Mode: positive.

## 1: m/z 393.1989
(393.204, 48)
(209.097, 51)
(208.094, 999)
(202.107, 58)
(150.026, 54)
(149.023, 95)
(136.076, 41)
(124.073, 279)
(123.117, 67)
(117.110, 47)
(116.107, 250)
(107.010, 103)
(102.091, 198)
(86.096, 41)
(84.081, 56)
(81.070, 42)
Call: Ion formula probably C18H30N2NaO6+. RT 2.8 min.
Fragment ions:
208.094 C9H15NNaO3+ loss of C9H15NO3
202.107 C9H16NO4+ loss of C9H14NNaO2
149.023 C8H5O3+
136.076 C8H10NO+
124.073 C5H11NNaO+
123.117 C9H15+
116.107 C6H14NO+
107.010 C4H4NaO2+
102.091 C5H12NO+
86.096 C5H12N+
84.081 C5H10N+
81.070 C6H9+

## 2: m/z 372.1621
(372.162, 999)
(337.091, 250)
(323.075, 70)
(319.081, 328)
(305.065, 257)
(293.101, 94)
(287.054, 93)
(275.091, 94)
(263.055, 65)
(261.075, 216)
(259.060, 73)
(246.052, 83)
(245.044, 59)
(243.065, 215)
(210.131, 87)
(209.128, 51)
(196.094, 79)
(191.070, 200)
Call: Ion formula probably C15H27NNaO8+. This ion alone may not settle the call. RT 2.9 min.

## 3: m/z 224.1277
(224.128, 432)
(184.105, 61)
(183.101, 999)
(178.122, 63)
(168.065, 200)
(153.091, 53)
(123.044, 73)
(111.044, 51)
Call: Ion formula probably C12H18NO3+. A better scan would help confirm this. RT 2.9 min.
Fragment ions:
224.128 C12H18NO3+ (precursor)
183.101 C10H15O3+ loss of C2H3N
178.122 C11H16NO+ loss of CH2O2
168.065 C8H10NO3+ loss of C4H8
153.091 C9H13O2+ loss of C3H5NO
123.044 C7H7O2+ loss of C5H11NO
111.044 C6H7O2+ loss of C6H11NO

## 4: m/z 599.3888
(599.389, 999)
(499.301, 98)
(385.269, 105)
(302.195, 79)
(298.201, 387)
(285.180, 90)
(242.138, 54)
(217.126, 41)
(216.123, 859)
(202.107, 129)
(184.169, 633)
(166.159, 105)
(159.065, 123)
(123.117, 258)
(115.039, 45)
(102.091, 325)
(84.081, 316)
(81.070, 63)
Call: Ion formula probably C31H55N2O9+. RT 2.9 min.
Fragment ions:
599.389 C31H55N2O9+ (precursor)
499.301 C25H43N2O8+ loss of C6H12O
385.269 C20H37N2O5+
302.195 C15H28NO5+
298.201 C16H28NO4+
285.180 C14H25N2O4+
242.138 C12H20NO4+
216.123 C10H18NO4+
202.107 C9H16NO4+
184.169 C11H22NO+
166.159 C11H20N+
159.065 C7H11O4+
123.117 C9H15+
115.039 C5H7O3+
102.091 C5H12NO+
84.081 C5H10N+
81.070 C6H9+

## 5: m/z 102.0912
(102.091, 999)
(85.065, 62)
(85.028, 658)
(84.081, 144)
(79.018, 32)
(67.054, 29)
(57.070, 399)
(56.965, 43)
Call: Ion formula C5H12NO+; adduct and structure open. RT 2.9 min.

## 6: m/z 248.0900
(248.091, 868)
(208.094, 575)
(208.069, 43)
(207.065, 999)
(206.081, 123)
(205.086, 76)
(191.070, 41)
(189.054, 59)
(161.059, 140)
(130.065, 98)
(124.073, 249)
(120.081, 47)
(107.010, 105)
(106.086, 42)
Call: Precursor loses C2H2O to 206.081. Fragments with one fitting formula: 130.065 C9H8N+. RT 2.9 min.

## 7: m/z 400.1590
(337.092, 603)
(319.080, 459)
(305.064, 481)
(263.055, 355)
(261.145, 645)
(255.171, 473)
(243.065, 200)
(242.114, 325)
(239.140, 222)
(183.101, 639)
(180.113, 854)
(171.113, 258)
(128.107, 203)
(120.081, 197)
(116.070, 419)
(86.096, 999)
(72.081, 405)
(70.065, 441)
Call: Ion formula C18H26NO9+; adduct and structure open. A better scan would help confirm this. RT 2.9 min.
Fragment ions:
337.092 C16H17O8+ loss of C2H9NO
319.080 C16H15O7+ loss of C2H11NO2
305.064 C15H13O7+ loss of C3H13NO2
242.114 C12H18O5+•
183.101 C10H15O3+
180.113 C11H16O2+•

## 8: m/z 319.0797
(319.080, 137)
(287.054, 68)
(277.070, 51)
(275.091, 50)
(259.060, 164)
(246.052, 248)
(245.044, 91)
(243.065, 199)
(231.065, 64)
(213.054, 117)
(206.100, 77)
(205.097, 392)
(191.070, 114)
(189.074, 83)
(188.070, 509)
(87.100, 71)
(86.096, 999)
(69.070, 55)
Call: Likely metal adduct ion. RT 2.9 min.

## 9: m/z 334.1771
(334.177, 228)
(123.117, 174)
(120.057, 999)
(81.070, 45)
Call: Ion C16H29ClNO4+, likely [M+H]+ of C16H28ClNO4; structure open. RT 2.9 min.
Fragment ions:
334.177 C16H29ClNO4+ (precursor)
123.117 C9H15+
120.057 C5H11ClN+
81.070 C6H9+
Possible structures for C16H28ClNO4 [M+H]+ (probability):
CC1(C)CC(OC(=O)CCCC(=O)O)CC(C)(C)N1CCCl (in silico), p=14%
other, p=86%

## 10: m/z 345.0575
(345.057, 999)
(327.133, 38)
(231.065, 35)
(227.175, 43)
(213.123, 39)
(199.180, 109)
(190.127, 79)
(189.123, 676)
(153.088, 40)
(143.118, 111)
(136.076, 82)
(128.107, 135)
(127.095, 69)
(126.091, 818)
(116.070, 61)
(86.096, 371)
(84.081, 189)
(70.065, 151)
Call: Fragments with one fitting formula: 143.118 C7H15N2O+, 136.076 C8H10NO+, 128.107 C7H14NO+, 126.091 C7H12NO+, 116.070 C5H10NO2+, 86.096 C5H12N+, 84.081 C5H10N+, 70.065 C4H8N+. RT 2.9 min.

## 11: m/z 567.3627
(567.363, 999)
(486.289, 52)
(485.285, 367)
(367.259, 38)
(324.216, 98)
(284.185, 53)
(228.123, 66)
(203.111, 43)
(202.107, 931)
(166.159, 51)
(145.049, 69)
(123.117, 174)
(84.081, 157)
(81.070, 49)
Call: Ion C30H51N2O8+, likely [M+H]+ of C30H50N2O8; structure open. RT 3.0 min.
Fragment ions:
567.363 C30H51N2O8+ (precursor)
485.285 C24H41N2O8+ loss of C6H10
367.259 C20H35N2O4+
324.216 C18H30NO4+
284.185 C15H26NO4+
228.123 C11H18NO4+
202.107 C9H16NO4+
166.159 C11H20N+
145.049 C6H9O4+
123.117 C9H15+
84.081 C5H10N+
81.070 C6H9+

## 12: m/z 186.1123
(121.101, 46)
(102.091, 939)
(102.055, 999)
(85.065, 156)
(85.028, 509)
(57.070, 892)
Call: Ion C9H16NO3+, likely [M+H]+ of C9H15NO3; structure open. RT 3.0 min.
Fragment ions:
102.091 C5H12NO+ loss of C4H4O2
102.055 C4H8NO2+ loss of C5H8O
85.065 C5H9O+ loss of C4H7NO2
85.028 C4H5O2+ loss of C5H11NO
57.070 C4H9+ loss of C5H7NO3
Possible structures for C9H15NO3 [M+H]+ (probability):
CC(=O)CC(=O)NC(=O)CC(C)C (in silico), p=7%
2-methyl-N-(3-oxobutanoyl)butanamide, CCC(C)C(=O)NC(=O)CC(C)=O, p=6%
N-(3-oxobutanoyl)pentanamide, CCCCC(=O)NC(=O)CC(C)=O, p=4%
other, p=83%

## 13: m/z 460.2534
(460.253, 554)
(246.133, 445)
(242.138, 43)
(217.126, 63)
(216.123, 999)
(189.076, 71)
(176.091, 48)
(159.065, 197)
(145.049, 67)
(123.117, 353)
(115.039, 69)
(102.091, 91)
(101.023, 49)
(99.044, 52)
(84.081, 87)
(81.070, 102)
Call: Ion formula probably C22H38NO9+. RT 3.0 min.
Fragment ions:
460.253 C22H38NO9+ (precursor)
246.133 C11H20NO5+
242.138 C12H20NO4+
216.123 C10H18NO4+
189.076 C8H13O5+
176.091 C7H14NO4+
159.065 C7H11O4+
145.049 C6H9O4+
123.117 C9H15+
115.039 C5H7O3+
102.091 C5H12NO+
101.023 C4H5O3+
99.044 C5H7O2+
84.081 C5H10N+
81.070 C6H9+

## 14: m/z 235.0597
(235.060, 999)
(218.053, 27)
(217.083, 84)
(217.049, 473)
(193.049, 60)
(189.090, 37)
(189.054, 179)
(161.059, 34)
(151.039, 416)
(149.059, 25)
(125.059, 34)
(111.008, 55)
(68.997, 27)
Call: Ion C12H11O5+, likely [M+H]+ of C12H10O5; structure open. RT 3.0 min.
Fragment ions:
235.060 C12H11O5+ (precursor)
217.049 C12H9O4+ loss of H2O
193.049 C10H9O4+ loss of C2H2O
189.054 C11H9O3+ loss of CH2O2
161.059 C10H9O2+ loss of C2H2O3
151.039 C8H7O3+ loss of C4H4O2
149.059 C9H9O2+ loss of C3H2O3
111.008 C5H3O3+ loss of C7H8O2
68.997 C3HO2+ loss of C9H10O3
Possible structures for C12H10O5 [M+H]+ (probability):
6-(2,4-dihydroxy-6-methylphenyl)-4-hydroxypyran-2-one, Cc1cc(O)cc(O)c1-c1cc(O)cc(=O)o1, p=37%
3-acetyl-4,7-dihydroxy-5-methylchromen-2-one, CC(=O)c1c(O)c2c(C)cc(O)cc2oc1=O, p=12%
6-[(3,5-dihydroxyphenyl)methyl]-4-hydroxypyran-2-one, O=c1cc(O)cc(Cc2cc(O)cc(O)c2)o1, p=3%
other, p=48%

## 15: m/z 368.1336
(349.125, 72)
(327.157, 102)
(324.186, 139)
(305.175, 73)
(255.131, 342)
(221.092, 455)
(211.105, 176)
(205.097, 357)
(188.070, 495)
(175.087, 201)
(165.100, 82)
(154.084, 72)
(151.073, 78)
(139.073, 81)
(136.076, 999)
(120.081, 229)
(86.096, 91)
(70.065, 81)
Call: Ion formula probably C17H22NO8+. A better scan would help confirm this. RT 3.0 min.
Fragment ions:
188.070 C11H10NO2+ loss of C6H12O6
136.076 C8H10NO+
120.081 C8H10N+
86.096 C5H12N+
70.065 C4H8N+

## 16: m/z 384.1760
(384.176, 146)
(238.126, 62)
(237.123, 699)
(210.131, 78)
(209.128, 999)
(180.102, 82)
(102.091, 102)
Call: Ion formula probably C17H26N3O7+. RT 3.0 min.
Fragment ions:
384.176 C17H26N3O7+ (precursor)
237.123 C12H17N2O3+ loss of C5H9NO4
209.128 C11H17N2O2+ loss of C6H9NO5
180.102 C10H14NO2+
102.091 C5H12NO+

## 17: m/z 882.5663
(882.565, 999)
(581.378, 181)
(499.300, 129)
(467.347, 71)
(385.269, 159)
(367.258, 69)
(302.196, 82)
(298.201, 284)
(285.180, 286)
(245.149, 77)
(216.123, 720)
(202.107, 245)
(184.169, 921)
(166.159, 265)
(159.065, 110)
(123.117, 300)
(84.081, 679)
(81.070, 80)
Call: Fragments with one fitting formula: 166.159 C11H20N+, 159.065 C7H11O4+, 123.117 C9H15+, 84.081 C5H10N+, 81.070 C6H9+. RT 3.0 min.

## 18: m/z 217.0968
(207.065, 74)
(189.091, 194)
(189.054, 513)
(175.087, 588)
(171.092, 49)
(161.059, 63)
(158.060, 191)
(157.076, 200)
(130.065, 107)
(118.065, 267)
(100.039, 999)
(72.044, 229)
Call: [M+H]+ of C12H12N2O2; best candidate, uncertain: N-Acetyl-beta-oxotryptamine, CC(=O)NCC(=O)c1c[nH]c2ccccc12. RT 3.0 min.
Fragment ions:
175.087 C10H11N2O+ loss of C2H2O
171.092 C11H11N2+ loss of CH2O2
161.059 C10H9O2+ loss of C2H4N2
158.060 C10H8NO+ loss of C2H5NO
157.076 C10H9N2+ loss of C2H4O2
130.065 C9H8N+ loss of C3H5NO2
118.065 C8H8N+ loss of C4H5NO2
100.039 C4H6NO2+ loss of C8H7N
72.044 C3H6NO+ loss of C9H7NO
Possible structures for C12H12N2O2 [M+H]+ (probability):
N-Acetyl-beta-oxotryptamine, CC(=O)NCC(=O)c1c[nH]c2ccccc12, p=70%
N-[(1S)-1-(1H-indol-3-yl)-2-oxoethyl]acetamide, CC(=O)NC(C=O)c1c[nH]c2ccccc12, p=4%
other, p=26%

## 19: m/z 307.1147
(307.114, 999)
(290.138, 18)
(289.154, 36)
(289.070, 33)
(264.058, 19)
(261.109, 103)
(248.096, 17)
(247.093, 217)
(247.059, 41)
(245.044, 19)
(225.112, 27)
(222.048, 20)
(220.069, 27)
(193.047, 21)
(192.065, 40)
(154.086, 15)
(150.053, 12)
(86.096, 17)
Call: Ion C14H20NaO6+, likely [M+Na]+ of C14H20O6; structure open. RT 3.0 min.
Fragment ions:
307.114 C14H20NaO6+ (precursor)
261.109 C13H18NaO4+ loss of CH2O2
247.093 C12H16NaO4+ loss of C2H4O2
225.112 C12H17O4+ loss of C2H3NaO2
193.047 C8H10NaO4+ loss of C6H10O2

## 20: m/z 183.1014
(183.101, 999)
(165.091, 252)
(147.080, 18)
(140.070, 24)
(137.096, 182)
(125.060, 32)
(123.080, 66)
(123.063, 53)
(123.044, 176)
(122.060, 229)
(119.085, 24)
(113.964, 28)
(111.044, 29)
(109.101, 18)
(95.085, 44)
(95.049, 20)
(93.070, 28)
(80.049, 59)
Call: Ion C10H15O3+, likely [M+H]+ of C10H14O3; structure open. RT 3.1 min.
Fragment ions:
183.101 C10H15O3+ (precursor)
165.091 C10H13O2+ loss of H2O
147.080 C10H11O+ loss of 2 H2O
137.096 C9H13O+ loss of CH2O2
125.060 C7H9O2+ loss of C3H6O
123.080 C8H11O+ loss of C2H4O2
123.044 C7H7O2+ loss of C3H8O
119.085 C9H11+ loss of CH2O2 + H2O
111.044 C6H7O2+ loss of C4H8O
109.101 C8H13+ loss of C2H2O3
95.085 C7H11+ loss of C3H4O3
95.049 C6H7O+ loss of C4H8O2
93.070 C7H9+ loss of C3H6O3

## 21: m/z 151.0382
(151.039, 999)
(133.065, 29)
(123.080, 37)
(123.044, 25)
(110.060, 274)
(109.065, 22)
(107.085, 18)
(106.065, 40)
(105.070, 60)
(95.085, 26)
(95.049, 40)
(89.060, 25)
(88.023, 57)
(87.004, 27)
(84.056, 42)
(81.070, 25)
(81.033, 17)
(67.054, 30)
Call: Ion formula probably C8H7O3+. A better scan would help confirm this. RT 3.1 min.

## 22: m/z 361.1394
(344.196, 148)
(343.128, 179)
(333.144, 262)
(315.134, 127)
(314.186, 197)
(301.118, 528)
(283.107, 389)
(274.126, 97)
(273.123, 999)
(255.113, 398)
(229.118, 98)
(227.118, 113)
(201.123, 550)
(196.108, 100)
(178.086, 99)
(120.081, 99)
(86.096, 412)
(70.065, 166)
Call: Tentative formulas, best first: C18H21N2O6+ (score 0.70, explains 84%). If right, neutral C18H20N2O6, [M+H]+. If C18H21N2O6+: main product ions: 343.128 C18H19N2O5+, 333.144 C17H21N2O5+, 315.134 C17H19N2O4+, 301.118 C16H17N2O4+, 283.107 C16H15N2O3+, 273.123 C15H17N2O3+, 255.113 C15H15N2O2+, 229.118 C10H17N2O4+, 227.118 C14H15N2O+, 178.086 C10H12NO2+, 120.081 C8H10N+, 86.096 C5H12N+, 70.065 C4H8N+. Precursor loses H2O to 343.128, CO to 333.144, CH2O2 to 315.134, C2H4O2 to 301.118. RT 3.1 min.

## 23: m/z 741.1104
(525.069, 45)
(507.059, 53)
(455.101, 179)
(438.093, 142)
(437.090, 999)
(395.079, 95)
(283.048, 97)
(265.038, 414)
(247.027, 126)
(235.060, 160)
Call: Tentative formulas, best first: C34H29O17S+ (score 0.87, explains 95%). If right, neutral C34H28O17S, [M+H]+. If C34H29O17S+: assigned ions: 525.069 C22H21O13S+, 507.059 C22H19O12S+, 437.090 C20H21O9S+, 395.079 C18H19O8S+, 283.048 C9H15O8S+, 265.038 C9H13O7S+, 247.027 C9H11O6S+, 235.060 C12H11O5+. RT 3.1 min.

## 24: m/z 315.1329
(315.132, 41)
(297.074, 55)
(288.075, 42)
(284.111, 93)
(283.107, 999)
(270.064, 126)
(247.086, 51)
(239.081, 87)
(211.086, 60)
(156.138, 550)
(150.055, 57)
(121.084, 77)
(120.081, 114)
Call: Ion formula probably C17H19N2O4+. RT 3.1 min.
Fragment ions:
315.132 C17H19N2O4+ (precursor)
283.107 C16H15N2O3+ loss of CH4O
247.086 C16H11N2O+ loss of CH8O3
239.081 C14H11N2O2+ loss of C3H8O2
211.086 C13H11N2O+ loss of C4H8O3
150.055 C8H8NO2+ loss of C9H11NO2
120.081 C8H10N+ loss of C9H9NO4

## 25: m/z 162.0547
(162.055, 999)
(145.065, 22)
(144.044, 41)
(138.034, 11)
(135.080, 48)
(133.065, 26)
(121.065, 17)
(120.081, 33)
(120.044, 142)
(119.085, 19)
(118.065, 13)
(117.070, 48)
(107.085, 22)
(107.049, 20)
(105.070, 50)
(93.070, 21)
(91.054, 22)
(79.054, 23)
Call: Ion formula probably C9H8NO2+. RT 3.1 min.

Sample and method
Source: Alternaria
MS platform: Q Exactive
Extract: ethyl acetate
Material: fungal culture extract
Method: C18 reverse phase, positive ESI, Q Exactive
Time: 3 weeks
Study: Chemical and Genetic Fungal Diversity
Keywords: LCMS, ALTERNARIA
